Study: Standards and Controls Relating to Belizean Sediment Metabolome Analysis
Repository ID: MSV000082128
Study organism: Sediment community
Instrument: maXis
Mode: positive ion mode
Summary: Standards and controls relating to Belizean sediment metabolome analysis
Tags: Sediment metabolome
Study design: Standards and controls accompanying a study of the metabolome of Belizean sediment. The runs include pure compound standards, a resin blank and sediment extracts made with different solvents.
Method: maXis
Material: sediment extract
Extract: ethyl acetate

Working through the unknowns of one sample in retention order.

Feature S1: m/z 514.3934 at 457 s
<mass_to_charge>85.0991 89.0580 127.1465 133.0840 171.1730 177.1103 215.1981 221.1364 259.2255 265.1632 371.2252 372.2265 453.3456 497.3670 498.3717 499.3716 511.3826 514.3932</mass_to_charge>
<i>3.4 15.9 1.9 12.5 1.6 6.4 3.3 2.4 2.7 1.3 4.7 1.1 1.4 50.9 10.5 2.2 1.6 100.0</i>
<assignment>"" "" "" "C6H13O3+" "" "C8H17O4+" "C13H27O2+" "C10H21O5+" "C15H31O3+" "" "C16H35O9+" "" "" "C25H53O9+ loss of NH3" "" "" "" "C25H56NO9+ precursor"</assignment>
ID: Tentatively CCCCCCCCCOCCOCCOCCOCCOCCOCCOCCOCCO (C25H52O9, [M+NH4]+).
Ranked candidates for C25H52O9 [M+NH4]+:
  CCCCCCCCCOCCOCCOCCOCCOCCOCCOCCOCCO 53%
  not listed 47%

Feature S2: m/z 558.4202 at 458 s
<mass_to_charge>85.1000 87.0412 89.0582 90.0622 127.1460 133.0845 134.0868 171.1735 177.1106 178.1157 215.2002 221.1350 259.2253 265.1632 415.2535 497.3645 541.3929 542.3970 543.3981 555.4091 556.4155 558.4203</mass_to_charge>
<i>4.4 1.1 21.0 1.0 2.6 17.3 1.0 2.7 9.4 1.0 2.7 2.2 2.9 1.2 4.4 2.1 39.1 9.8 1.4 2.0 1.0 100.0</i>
<assignment>"C6H13+" "" "C4H9O2+" "" "" "C6H13O3+" "" "C11H23O+" "C8H17O4+" "" "" "" "C15H31O3+" "" "" "C25H53O9+ loss of C2H7NO" "C27H57O10+ loss of NH3" "" "" "" "" ""</assignment>
ID: Tentatively CCCCCCCCCOCCOCCOCCOCCOCCOCCOCCOCCOCCO (C27H56O10, [M+NH4]+).
Ranked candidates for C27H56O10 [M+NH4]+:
  CCCCCCCCCOCCOCCOCCOCCOCCOCCOCCOCCOCCO 53%
  not listed 47%

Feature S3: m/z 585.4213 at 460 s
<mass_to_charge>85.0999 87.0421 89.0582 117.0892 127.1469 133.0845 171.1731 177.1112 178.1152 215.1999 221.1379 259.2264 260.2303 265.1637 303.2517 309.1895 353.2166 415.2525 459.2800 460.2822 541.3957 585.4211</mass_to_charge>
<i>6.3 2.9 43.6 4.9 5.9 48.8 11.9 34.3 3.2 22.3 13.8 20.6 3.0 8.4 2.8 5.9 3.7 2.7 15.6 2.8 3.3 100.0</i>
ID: Low-mass fragments fit 171.1731 C11H23O+, 127.1469 C9H19+, 85.0999 C6H13+. No formula scored well. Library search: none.

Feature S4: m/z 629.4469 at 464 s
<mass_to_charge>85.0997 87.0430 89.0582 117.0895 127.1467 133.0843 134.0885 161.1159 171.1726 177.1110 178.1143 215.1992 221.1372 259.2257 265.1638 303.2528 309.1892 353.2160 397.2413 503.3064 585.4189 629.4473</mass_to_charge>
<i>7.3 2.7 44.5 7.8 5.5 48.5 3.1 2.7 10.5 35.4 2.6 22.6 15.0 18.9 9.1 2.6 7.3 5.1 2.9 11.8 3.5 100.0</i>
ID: Low-mass fragments fit 161.1159 C8H17O3+, 127.1467 C9H19+, 87.0430 C4H7O2+. Ranked ion formulas (unconfirmed): C32H61N4O8+ (85% of fragment height). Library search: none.

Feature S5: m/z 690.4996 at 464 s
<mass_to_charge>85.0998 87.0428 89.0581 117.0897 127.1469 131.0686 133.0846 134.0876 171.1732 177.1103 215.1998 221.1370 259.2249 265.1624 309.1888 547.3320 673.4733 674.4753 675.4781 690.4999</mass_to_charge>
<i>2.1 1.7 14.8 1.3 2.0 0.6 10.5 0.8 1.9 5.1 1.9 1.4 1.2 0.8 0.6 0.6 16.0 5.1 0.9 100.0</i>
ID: Low-mass fragments fit 171.1732 C11H23O+, 127.1469 C9H19+, 87.0428 C4H7O2+. No formula scored well. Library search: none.

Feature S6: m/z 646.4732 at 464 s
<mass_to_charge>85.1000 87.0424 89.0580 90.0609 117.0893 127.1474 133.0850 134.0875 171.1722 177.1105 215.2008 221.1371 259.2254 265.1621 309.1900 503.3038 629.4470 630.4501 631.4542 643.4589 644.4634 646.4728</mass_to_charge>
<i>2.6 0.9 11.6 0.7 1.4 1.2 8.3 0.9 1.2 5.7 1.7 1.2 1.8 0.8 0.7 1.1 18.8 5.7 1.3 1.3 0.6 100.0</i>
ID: The ion is C31H68NO12+. A better scan would help confirm this.

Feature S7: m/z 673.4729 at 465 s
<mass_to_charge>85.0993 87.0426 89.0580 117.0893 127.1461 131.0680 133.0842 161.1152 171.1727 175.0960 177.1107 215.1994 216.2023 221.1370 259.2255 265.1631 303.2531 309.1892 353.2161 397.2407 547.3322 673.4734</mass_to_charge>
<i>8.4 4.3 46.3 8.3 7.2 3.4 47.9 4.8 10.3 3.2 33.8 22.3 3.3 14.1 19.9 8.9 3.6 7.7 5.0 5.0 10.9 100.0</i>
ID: Ranked ion formulas (unconfirmed): C34H65N4O9+ (89% of fragment height). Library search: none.

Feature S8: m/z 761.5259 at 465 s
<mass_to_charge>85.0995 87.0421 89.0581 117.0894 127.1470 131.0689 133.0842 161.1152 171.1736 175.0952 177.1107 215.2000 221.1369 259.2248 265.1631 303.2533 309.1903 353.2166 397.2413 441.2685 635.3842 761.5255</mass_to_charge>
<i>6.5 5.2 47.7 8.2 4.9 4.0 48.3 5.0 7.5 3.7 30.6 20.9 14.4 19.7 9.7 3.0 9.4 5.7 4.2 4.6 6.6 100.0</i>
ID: Low-mass fragments fit 171.1736 C11H23O+, 127.1470 C9H19+. No formula scored well. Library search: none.

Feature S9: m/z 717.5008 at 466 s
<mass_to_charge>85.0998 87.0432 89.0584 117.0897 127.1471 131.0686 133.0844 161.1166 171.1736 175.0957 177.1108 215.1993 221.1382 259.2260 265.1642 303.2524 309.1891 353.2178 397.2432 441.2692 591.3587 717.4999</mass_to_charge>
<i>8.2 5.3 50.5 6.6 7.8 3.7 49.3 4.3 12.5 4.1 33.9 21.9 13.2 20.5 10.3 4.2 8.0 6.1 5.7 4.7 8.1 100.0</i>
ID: Low-mass fragments fit 171.1736 C11H23O+, 161.1166 C8H17O3+, 127.1471 C9H19+, 89.0584 C4H9O2+, 87.0432 C4H7O2+. Commonly read as 89.0584 (polyethylene glycol unit), though other structures fit. No formula scored well. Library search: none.

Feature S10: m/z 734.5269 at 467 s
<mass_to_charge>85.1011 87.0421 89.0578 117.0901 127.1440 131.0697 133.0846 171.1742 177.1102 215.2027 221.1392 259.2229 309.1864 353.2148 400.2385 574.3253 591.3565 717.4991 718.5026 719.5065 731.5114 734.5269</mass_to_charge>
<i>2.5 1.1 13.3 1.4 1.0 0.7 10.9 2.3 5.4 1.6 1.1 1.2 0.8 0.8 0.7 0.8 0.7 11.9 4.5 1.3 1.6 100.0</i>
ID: Precursor loses NH3 to 717.4991. Low-mass fragments fit 131.0697 C6H11O3+, 117.0901 C6H13O2+, 85.1011 C6H13+. Ranked ion formulas (unconfirmed): C39H73N3NaO8+ (77% of fragment height). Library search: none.

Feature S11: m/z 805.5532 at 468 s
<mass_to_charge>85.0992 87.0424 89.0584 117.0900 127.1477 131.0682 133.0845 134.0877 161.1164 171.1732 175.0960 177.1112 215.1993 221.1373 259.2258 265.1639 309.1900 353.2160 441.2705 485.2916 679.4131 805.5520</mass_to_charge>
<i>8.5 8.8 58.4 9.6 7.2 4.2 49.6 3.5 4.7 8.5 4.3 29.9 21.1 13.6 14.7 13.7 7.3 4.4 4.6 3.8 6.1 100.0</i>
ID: Low-mass fragments fit 171.1732 C11H23O+, 161.1164 C8H17O3+, 127.1477 C9H19+, 117.0900 C6H13O2+. No formula scored well. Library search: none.

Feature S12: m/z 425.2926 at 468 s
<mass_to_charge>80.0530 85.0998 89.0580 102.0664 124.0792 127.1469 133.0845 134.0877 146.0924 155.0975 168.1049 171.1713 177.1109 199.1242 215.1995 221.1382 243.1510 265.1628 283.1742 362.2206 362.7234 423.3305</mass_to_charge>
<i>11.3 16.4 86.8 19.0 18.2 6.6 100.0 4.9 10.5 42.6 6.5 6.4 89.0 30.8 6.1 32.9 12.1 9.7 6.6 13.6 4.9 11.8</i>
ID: Ion formula probably C21H45O6S+.

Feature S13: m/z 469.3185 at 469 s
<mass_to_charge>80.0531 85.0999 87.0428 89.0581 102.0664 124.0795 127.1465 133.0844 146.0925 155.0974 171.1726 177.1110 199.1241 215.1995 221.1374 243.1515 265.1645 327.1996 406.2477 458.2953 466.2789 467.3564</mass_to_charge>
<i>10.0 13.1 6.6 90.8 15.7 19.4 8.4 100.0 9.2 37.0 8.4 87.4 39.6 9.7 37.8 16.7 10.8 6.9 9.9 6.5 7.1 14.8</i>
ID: Low-mass fragments fit 87.0428 C4H7O2+, 85.0999 C6H13+. No formula scored well. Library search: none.

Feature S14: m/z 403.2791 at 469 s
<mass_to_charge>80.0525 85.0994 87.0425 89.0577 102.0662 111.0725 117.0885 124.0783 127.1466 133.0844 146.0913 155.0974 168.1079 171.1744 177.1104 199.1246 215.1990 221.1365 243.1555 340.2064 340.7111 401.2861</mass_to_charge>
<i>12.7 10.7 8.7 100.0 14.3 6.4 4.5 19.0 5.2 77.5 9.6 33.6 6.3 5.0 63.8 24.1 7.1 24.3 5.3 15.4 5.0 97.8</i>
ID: Low-mass fragments fit 146.0913 C5H12N3O2+, 127.1466 C9H19+. No formula scored well. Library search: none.

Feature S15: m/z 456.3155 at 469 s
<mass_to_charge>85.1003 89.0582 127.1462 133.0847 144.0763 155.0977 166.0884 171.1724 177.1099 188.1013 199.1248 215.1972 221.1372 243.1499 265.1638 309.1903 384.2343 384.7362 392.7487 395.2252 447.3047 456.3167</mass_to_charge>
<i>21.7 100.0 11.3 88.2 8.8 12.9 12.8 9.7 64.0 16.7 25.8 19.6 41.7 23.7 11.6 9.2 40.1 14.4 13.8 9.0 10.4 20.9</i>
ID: Low-mass fragments fit 85.1003 C6H13+. No formula scored well. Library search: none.

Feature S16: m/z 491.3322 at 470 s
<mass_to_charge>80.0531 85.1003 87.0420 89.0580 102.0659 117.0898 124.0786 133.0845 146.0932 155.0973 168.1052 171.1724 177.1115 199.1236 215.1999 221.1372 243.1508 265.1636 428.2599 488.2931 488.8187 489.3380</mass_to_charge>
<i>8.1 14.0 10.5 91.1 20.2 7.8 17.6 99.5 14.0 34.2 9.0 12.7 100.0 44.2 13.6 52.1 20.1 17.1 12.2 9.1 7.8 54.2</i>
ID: Low-mass fragments fit 85.1003 C6H13+. No formula scored well. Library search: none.

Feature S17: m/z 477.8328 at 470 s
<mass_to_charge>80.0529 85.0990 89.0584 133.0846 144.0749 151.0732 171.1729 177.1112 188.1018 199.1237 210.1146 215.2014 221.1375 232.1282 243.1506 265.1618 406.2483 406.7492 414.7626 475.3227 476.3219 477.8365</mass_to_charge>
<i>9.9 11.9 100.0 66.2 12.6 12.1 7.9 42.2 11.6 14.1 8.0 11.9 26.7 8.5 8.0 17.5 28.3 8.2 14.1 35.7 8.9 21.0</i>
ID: Low-mass fragments fit 89.0584 C4H9O2+. Commonly read as 89.0584 (polyethylene glycol unit), though other structures fit. No formula scored well. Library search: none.

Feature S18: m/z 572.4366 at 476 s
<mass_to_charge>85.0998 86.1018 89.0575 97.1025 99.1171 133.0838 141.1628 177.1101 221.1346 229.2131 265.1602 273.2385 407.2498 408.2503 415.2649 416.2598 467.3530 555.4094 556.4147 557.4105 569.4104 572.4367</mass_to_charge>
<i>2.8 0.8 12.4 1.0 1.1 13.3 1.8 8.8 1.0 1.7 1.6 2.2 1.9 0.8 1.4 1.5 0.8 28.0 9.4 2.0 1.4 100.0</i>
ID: Low-mass fragments fit 141.1628 C10H21+. No formula scored well. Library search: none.

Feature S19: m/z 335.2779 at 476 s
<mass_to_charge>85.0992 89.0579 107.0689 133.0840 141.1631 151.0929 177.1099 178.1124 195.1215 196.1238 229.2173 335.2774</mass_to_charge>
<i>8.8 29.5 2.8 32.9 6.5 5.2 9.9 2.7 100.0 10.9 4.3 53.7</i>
<assignment>"" "" "" "" "C10H21+" "" "" "" "C8H19O5+" "" "" "C18H39O5+ precursor"</assignment>
ID: Ion C18H39O5+, likely [M+H]+ of C18H38O5; structure open. A better scan would help confirm this.
Ranked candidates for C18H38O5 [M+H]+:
  2-[2-[2-(2-decoxyethoxy)ethoxy]ethoxy]ethanol, CCCCCCCCCCOCCOCCOCCOCCO 31%
  2-[2-[2-[2-(2-methylnonoxy)ethoxy]ethoxy]ethoxy]ethanol, CCCCCCCC(C)COCCOCCOCCOCCO 4%
  2-[2-[2-[2-(3-methylnonoxy)ethoxy]ethoxy]ethoxy]ethanol, CCCCCCC(C)CCOCCOCCOCCOCCO 3%
  not listed 62%

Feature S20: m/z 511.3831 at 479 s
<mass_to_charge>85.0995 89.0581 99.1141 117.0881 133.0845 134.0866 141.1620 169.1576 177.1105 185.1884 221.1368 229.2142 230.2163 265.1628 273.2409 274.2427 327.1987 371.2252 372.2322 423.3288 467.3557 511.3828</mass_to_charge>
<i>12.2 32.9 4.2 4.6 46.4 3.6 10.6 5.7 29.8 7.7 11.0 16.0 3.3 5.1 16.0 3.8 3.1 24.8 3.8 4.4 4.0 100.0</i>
<assignment>"" "C4H9O2+" "" "" "C6H13O3+" "" "C10H21+" "C11H21O+" "C8H17O4+" "C12H25O+" "C10H21O5+" "C14H29O2+" "" "C12H25O6+" "C16H33O3+" "" "C14H31O8+" "C16H35O9+" "" "C22H47O7+ loss of C4H8O2" "C24H51O8+ loss of C2H4O" "C26H55O9+ precursor"</assignment>
ID: Tentatively CCCCCCCCCCOCCOCCOCCOCCOCCOCCOCCOCCO or a related isomer (C26H54O9, [M+H]+).
Ranked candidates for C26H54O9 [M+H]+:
  CCCCCCCCCCOCCOCCOCCOCCOCCOCCOCCOCCO 27%
  not listed 73%

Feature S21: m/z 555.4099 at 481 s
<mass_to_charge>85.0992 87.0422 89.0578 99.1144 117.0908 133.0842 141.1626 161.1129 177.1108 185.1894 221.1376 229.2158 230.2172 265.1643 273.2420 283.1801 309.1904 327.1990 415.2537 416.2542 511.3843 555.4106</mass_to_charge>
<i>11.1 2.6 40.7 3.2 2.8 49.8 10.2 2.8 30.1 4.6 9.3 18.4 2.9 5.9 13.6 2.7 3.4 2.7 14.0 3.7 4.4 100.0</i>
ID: Low-mass fragments fit 141.1626 C10H21+, 117.0908 C6H13O2+. Ranked ion formulas (unconfirmed): C29H55N4O6+ (73% of fragment height). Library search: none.

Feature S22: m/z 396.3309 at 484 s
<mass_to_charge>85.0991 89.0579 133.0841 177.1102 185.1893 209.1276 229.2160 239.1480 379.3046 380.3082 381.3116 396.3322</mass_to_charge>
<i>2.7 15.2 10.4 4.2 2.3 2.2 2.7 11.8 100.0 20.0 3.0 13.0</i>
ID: The ion is C20H46NO6+. A better scan would help confirm this.
